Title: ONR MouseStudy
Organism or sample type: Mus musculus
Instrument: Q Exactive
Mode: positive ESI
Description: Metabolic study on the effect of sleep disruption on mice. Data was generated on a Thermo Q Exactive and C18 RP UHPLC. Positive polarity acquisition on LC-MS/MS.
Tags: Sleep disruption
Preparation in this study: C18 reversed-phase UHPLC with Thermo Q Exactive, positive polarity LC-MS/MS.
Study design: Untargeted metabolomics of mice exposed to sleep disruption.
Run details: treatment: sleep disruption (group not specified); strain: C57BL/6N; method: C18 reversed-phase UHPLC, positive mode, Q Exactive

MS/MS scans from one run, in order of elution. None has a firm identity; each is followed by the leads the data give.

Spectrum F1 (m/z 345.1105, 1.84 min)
61.0111:18[C2H5S+] 70.0655:55[C4H8N+] 72.0811:65[C4H10N+] 84.0809:53[C5H10N+] 86.0965:79[C5H12N+] 89.0597:84[C4H9O2+] 110.0713:35 116.0706:47[C5H10NO2+] 120.0807:13[C8H10N+] 129.1021:15[C6H13N2O+] 130.0860:14[C6H12NO2+] 133.0318:91[C5H9O2S+] 133.0858:53 136.0759:29[C8H10NO+] 148.0758:29[C9H10NO+] 156.0769:39 166.0496:18[C8H8NO3+] 187.1080:21[C8H15N2O3+] 188.0707:17[C11H10NO2+] 192.0657:13[C10H10NO3+] 201.1234:27[C9H17N2O3+] 212.0735:23[C10H14NO2S+] 240.0690:42[C11H14NO3S+] 242.0843:43[C11H16NO3S+] 250.1069:22[C13H16NO4+] 266.0847:14[C13H16NO3S+] 267.0798:36[C12H15N2O3S+] 268.0633:97[C12H14NO4S+] 269.0658:16 282.0792:17[C13H16NO4S+] 285.0900:51[C12H17N2O4S+] 292.0632:36[C14H14NO4S+] 292.1160:15 310.0735:100[C14H16NO5S+] 311.0774:21 327.1995:23
-> Best ion formula, uncertain: C14H21N2O6S+.

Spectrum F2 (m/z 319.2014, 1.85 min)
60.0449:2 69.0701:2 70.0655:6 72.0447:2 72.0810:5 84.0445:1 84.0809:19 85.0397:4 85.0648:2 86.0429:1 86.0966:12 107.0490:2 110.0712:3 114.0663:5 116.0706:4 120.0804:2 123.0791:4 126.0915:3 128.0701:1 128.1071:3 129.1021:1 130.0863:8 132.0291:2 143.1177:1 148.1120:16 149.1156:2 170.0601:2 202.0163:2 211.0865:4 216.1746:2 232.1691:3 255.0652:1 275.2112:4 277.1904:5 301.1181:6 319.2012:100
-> Candidate ion formulas, none certain: C18H27N2O3+, score 0.84. Top candidate: [M+H]+ of C18H26N2O3. If C18H27N2O3+: main product ions: 277.1904 C16H25N2O2+, 275.2112 C17H27N2O+, 232.1691 C15H22NO+, 216.1746 C15H22N+, 170.0601 C11H8NO+, 148.1120 C10H14N+, 143.1177 C7H15N2O+, 130.0863 C6H12NO2+, 129.1021 C6H13N2O+, 128.1071 C7H14NO+, 128.0701 C6H10NO2+, 126.0915 C7H12NO+, 120.0804 C8H10N+, 116.0706 C5H10NO2+, 107.0490 C7H7O+, 86.0966 C5H12N+, 85.0648 C5H9O+, 85.0397 C3H5N2O+, 84.0809 C5H10N+, 84.0445 C4H6NO+, 72.0810 C4H10N+, 72.0447 C3H6NO+, 70.0655 C4H8N+, 69.0701 C5H9+, 60.0449 C2H6NO+. Precursor loses C2H2O to 277.1904, CO2 to 275.2112.

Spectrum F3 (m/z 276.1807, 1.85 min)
62.0604:3 70.0655:18[C4H8N+] 72.0447:4[C3H6NO+] 72.0811:6[C4H10N+] 74.0603:5[C3H8NO+] 81.0702:3 84.0809:20[C5H10N+] 86.0966:12[C5H12N+] 93.0699:3 95.0855:4 105.0699:3 110.0714:4 116.0706:8[C5H10NO2+] 120.0807:4[C8H10N+] 126.0547:3 132.0809:5[C9H10N+] 132.1019:3 144.0811:5[C10H10N+] 146.0603:4[C9H8NO+] 146.0814:3 153.0912:3 188.0704:11 198.1490:17[C11H20NO2+] 216.1596:100[C11H22NO3+] 217.1630:13 258.1701:3 260.0921:6 276.1804:53[C13H26NO5+ precursor]
-> Likely formula C13H25NO5 ([M+H]+, ion C13H26NO5+).

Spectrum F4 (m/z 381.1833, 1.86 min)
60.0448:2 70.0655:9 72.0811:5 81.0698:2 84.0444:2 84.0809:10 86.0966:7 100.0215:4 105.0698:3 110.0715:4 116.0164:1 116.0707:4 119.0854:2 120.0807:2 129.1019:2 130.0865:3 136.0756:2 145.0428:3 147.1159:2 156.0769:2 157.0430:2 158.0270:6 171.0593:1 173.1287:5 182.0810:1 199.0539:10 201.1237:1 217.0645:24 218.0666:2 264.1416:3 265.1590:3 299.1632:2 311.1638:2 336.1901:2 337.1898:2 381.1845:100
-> Candidate ion formulas, none certain: C19H29N2O4S+, score 0.24. By mass alone: 120.0807 C8H10N+, 119.0854 C9H11+, 116.0707 C5H10NO2+, 105.0698 C8H9+, 86.0966 C5H12N+, 84.0809 C5H10N+, 84.0444 C4H6NO+, 81.0698 C6H9+, 72.0811 C4H10N+, 70.0655 C4H8N+, 60.0448 C2H6NO+. Often a marker: 86.0966 (leucine or isoleucine immonium), 84.0809 (lysine or pipecolate immonium), 70.0655 (proline immonium); isomers are possible.

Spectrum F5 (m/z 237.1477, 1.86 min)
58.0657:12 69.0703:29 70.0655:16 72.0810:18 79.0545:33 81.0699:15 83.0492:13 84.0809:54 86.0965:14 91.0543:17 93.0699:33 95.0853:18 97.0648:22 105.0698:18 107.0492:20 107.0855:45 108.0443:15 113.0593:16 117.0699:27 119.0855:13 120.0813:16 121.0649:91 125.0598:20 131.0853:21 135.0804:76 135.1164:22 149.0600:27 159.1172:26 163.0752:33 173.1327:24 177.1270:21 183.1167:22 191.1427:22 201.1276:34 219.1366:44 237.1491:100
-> Precursor loses H2O to 219.1366, 2 H2O to 201.1276, 3 H2O to 183.1167, CH2O2 + H2O to 173.1327. By mass alone: 173.1327 C13H17+, 159.1172 C12H15+, 135.1164 C10H15+, 131.0853 C10H11+, 119.0855 C9H11+, 117.0699 C9H9+, 107.0855 C8H11+, 105.0698 C8H9+, 95.0853 C7H11+, 93.0699 C7H9+, 91.0543 C7H7+, 86.0965 C5H12N+, 84.0809 C5H10N+, 81.0699 C6H9+, 79.0545 C6H7+, 72.0810 C4H10N+, 70.0655 C4H8N+, 69.0703 C5H9+, 58.0657 C3H8N+. Often a marker: 91.0543 (benzyl or tropylium), 86.0965 (leucine or isoleucine immonium), 84.0809 (lysine or pipecolate immonium); isomers are possible.

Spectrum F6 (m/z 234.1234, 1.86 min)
56.0500:4[C3H6N+] 57.0341:2[C3H5O+] 57.0704:4[C4H9+] 69.0703:5[C5H9+] 70.0655:11[C4H8N+] 72.0811:3[C4H10N+] 79.0545:4[C6H7+] 81.0701:4[C6H9+] 84.0808:18[C5H10N+] 84.9600:2 86.0964:7[C5H12N+] 105.0700:5[C8H9+] 107.0857:4[C8H11+] 110.0713:6[C5H8N3+] 118.0862:3[C5H12NO2+] 119.0852:2[C9H11+] 120.0807:2[C8H10N+] 121.0647:4[C8H9O+] 121.1012:2 130.0862:4[C6H12NO2+] 131.0855:2[C10H11+] 133.0655:4[C9H9O+] 133.1014:4 135.0805:2[C9H11O+] 161.0597:5[C10H9O2+] 171.1172:2 175.0757:2[C11H11O2+] 175.1117:2 176.1073:2[C11H14NO+] 179.0830:3 179.1063:3[C11H15O2+] 188.0715:4[C11H10NO2+] 189.1273:4[C11H15N3+•] 216.1384:2 217.1233:5 234.1240:100[C12H16N3O2+ precursor]
-> Best ion formula, uncertain: C12H16N3O2+. This scan alone may not settle the call.

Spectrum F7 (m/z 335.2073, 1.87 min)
70.0654:5[C4H8N+] 83.0606:3 84.0809:5[C5H10N+] 86.0966:3[C5H12N+] 116.0706:4[C5H10NO2+] 130.0863:3 262.1910:4[C15H24N3O+] 274.1911:21[C16H24N3O+] 275.1946:4 289.2018:85[C16H25N4O+] 290.2085:14[C16H26N4O+•] 291.2169:5[C16H27N4O+] 335.2075:100[C17H27N4O3+ precursor]
-> Best ion formula, uncertain: C17H27N4O3+. This scan alone may not settle the call.

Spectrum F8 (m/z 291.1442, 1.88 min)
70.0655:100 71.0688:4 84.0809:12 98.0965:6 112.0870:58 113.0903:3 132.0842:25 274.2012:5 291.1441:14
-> Candidate ion formulas, none certain: C14H19N4O3+, score 0.52. Top candidate: [M+H]+ of C14H18N4O3. If C14H19N4O3+: fragment formulas: 112.0870 C5H10N3+, 98.0965 C6H12N+, 84.0809 C5H10N+, 70.0655 C4H8N+.

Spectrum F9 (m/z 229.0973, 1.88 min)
70.0655:4[C4H8N+] 84.0809:6 86.0965:2 89.0420:9 105.0697:3[C8H9+] 107.0490:3 146.0602:3[C9H8NO+] 183.0916:77[C12H11N2+] 184.0950:12 188.0708:3[C11H10NO2+] 229.0972:100[C13H13N2O2+ precursor]
-> Best ion formula, uncertain: C13H13N2O2+.
Ranked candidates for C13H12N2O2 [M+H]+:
- CC1=NC(C(=O)O)Cc2c1[nH]c1ccccc21: 0.32
- none of these: 0.68

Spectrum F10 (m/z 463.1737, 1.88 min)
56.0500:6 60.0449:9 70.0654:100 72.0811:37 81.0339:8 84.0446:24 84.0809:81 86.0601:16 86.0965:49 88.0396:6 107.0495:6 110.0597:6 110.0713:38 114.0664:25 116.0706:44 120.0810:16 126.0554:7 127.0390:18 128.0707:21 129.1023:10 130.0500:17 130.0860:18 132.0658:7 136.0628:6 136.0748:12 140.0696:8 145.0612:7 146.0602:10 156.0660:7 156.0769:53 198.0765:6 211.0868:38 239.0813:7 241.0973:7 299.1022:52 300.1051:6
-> By mass alone: 132.0658 C5H10NO3+, 130.0500 C5H8NO3+, 120.0810 C8H10N+, 116.0706 C5H10NO2+, 88.0396 C3H6NO2+, 86.0965 C5H12N+, 86.0601 C4H8NO+, 84.0809 C5H10N+, 84.0446 C4H6NO+, 72.0811 C4H10N+, 70.0654 C4H8N+, 60.0449 C2H6NO+, 56.0500 C3H6N+. Often a marker: 120.0810 (phenylalanine immonium), 86.0965 (leucine or isoleucine immonium), 84.0809 (lysine or pipecolate immonium); isomers are possible.

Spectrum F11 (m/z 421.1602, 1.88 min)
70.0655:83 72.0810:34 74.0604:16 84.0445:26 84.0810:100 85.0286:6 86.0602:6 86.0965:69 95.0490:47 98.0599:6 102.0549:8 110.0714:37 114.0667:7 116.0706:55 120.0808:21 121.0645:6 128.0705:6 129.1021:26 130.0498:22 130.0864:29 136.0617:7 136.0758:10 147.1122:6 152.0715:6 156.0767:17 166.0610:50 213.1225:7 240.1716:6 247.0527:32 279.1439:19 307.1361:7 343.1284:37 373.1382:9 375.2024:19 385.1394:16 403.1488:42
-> Candidate ion formulas, none certain: C14H26N6O7P+, score 0.11. Precursor loses H2O to 403.1488, 2 H2O to 385.1394. By mass alone: 152.0715 C8H10NO2+, 147.1122 C6H15N2O2+, 130.0498 C5H8NO3+, 120.0808 C8H10N+, 116.0706 C5H10NO2+, 102.0549 C4H8NO2+, 86.0965 C5H12N+, 86.0602 C4H8NO+, 85.0286 C4H5O2+, 84.0810 C5H10N+, 84.0445 C4H6NO+, 74.0604 C3H8NO+, 72.0810 C4H10N+, 70.0655 C4H8N+. Often a marker: 120.0808 (phenylalanine immonium), 86.0965 (leucine or isoleucine immonium), 84.0810 (lysine or pipecolate immonium); isomers are possible.

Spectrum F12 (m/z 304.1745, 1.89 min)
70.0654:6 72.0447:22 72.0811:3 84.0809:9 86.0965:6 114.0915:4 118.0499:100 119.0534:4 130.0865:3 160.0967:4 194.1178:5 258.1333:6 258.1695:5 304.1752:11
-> Candidate ion formulas, none certain: C14H26NO6+, score 0.89. Top candidate: [M+H]+ of C14H25NO6. If C14H26NO6+: fragments: 258.1695 C13H24NO4+, 258.1333 C12H20NO5+, 194.1178 C11H16NO2+, 118.0499 C4H8NO3+, 86.0965 C5H12N+, 84.0809 C5H10N+, 72.0447 C3H6NO+, 70.0654 C4H8N+.

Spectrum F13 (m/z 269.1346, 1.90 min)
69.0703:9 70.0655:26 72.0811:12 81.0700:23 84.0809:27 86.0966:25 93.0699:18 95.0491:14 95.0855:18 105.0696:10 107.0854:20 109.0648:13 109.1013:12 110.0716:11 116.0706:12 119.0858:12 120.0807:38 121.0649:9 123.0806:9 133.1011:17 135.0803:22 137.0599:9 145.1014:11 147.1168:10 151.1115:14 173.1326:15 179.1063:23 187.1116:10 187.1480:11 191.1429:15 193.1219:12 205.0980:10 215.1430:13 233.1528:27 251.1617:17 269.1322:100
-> By mass alone: 145.1014 C11H13+, 119.0858 C9H11+, 116.0706 C5H10NO2+, 109.1013 C8H13+, 107.0854 C8H11+, 105.0696 C8H9+, 95.0855 C7H11+, 93.0699 C7H9+, 81.0700 C6H9+, 72.0811 C4H10N+, 70.0655 C4H8N+, 69.0703 C5H9+. Often a marker: 70.0655 (proline immonium); isomers are possible.

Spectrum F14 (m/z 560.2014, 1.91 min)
70.0655:80[C4H8N+] 72.0810:100[C4H10N+] 84.0446:16[C4H6NO+] 84.0809:51[C5H10N+] 86.0602:16[C4H8NO+] 86.0965:69[C5H12N+] 87.0554:7[C3H7N2O+] 102.0552:14[C4H8NO2+] 110.0713:21[C5H8N3+] 116.0706:38[C5H10NO2+] 117.0657:16[C4H9N2O2+] 127.0389:8[C6H7O3+] 127.0500:7[C5H7N2O2+] 128.0704:7[C6H10NO2+] 129.1025:15[C6H13N2O+] 130.0862:13[C6H12NO2+] 141.1020:7[C7H13N2O+] 147.0441:7[C9H7O2+] 148.0603:8[C5H10NO4+] 156.0770:8[C6H10N3O2+] 159.1128:16[C7H15N2O2+] 169.0608:15[C7H9N2O3+] 187.0714:14[C7H11N2O4+] 198.0880:14 201.0545:25 213.1235:32 229.1189:7 256.0598:7 285.1198:7[C14H18N2NaO3+] 295.1031:25 313.1138:26 323.0912:21 366.1795:15 412.1825:12 422.1585:13 439.1865:38
-> Best ion formula, uncertain: C25H35N3NaO8S+. This ion alone may not settle the call.

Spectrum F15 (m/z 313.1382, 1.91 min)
84.0793:4 86.0949:4 164.1071:23[C10H14NO+] 180.1017:5[C10H14NO2+] 189.1019:4[C11H13N2O+] 195.0510:3 208.0968:51[C11H14NO3+] 209.1003:7 210.1124:34[C11H16NO3+] 211.1163:5 220.0965:3 223.1076:3 234.1121:3 235.1077:22[C12H15N2O3+] 236.0916:100[C12H14NO4+] 237.0950:14 250.1072:30[C13H16NO4+] 251.1108:5 253.1180:43[C12H17N2O4+] 254.1212:7 260.0913:37[C14H14NO4+] 261.0948:7 277.1176:6[C14H17N2O4+] 278.1016:84[C14H16NO5+] 279.1051:15 296.0786:4 296.1141:3
-> Best ion formula, uncertain: C14H21N2O6+.

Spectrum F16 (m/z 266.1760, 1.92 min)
67.0545:5[C5H7+] 70.0655:12[C4H8N+] 71.0494:4[C4H7O+] 72.0811:100[C4H10N+] 73.0845:6 81.0701:8[C6H9+] 84.0810:19[C5H10N+] 86.0966:13[C5H12N+] 89.1076:9 94.0653:6[C6H8N+] 95.0492:7[C6H7O+] 95.0857:9[C7H11+] 105.0697:4[C8H9+] 107.0489:4[C7H7O+] 107.0857:9[C8H11+] 109.0652:6[C7H9O+] 119.0852:5[C9H11+] 120.0809:14[C8H10N+] 121.0647:4[C8H9O+] 122.0711:22 137.0597:41[C8H9O2+] 137.1320:5[C10H17+] 144.0481:6 145.1009:5[C11H13+] 146.0598:4 163.0391:20 181.0471:5 191.1067:7[C12H15O2+] 193.1330:4 203.1428:5[C14H19O+] 204.1378:11[C13H18NO+] 219.0642:9 219.1125:5 224.1291:6[C12H18NO3+] 231.1382:4[C15H19O2+] 266.1748:88[C15H24NO3+ precursor]
-> Composition C15H24NO3+; not identified further. This scan alone may not settle the call.
